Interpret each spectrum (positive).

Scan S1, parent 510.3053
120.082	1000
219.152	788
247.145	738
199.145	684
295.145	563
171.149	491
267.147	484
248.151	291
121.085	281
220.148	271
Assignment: Best ion formula, uncertain: C28H40N5O4+. A better scan would help confirm this. Confidence 0.70. It comes off at 6.3 min.
Fragment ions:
295.145 C18H19N2O2+
247.145 C14H19N2O2+
199.145 C10H19N2O2+
171.149 C9H19N2O+
120.082 C8H10N+

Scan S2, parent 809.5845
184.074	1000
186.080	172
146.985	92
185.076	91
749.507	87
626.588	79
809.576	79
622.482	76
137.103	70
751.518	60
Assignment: Best ion formula, uncertain: C45H82N2O8P+. It comes off at 8.9 min.
Fragment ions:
809.576 C45H82N2O8P+ (precursor)
749.507 C43H74O8P+
626.588 C42H76NO2+
622.482 C33H69NO7P+
184.074 C5H15NO4P+
146.985 C4H4O4P+

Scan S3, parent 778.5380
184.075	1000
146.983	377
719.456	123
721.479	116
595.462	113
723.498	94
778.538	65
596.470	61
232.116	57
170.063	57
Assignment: C44H77NO8P+; most likely C44H76NO8P as [M+H]+. No structure assigned. Class: Glycerophospholipids. Confidence 0.92. It comes off at 9.7 min.
Fragment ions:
778.538 C44H77NO8P+ (precursor)
723.498 C41H72O8P+
721.479 C41H70O8P+
146.983 C4H4O4P+

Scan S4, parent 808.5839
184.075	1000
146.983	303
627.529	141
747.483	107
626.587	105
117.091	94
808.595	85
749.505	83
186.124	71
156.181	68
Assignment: Likely the lipid PC 38:5 (C46H82NO8P, [M+H]+). Confidence 0.74. It comes off at 10.1 min.
Fragment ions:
626.587 C42H76NO2+
146.983 C4H4O4P+
117.091 C6H13O2+

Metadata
Study organism: Homo sapiens
Acquired on: maXis
Preparation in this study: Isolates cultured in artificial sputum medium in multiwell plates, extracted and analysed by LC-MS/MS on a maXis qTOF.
Medium: artificial sputum medium
Material: culture
Study: CF Strains ASM Media
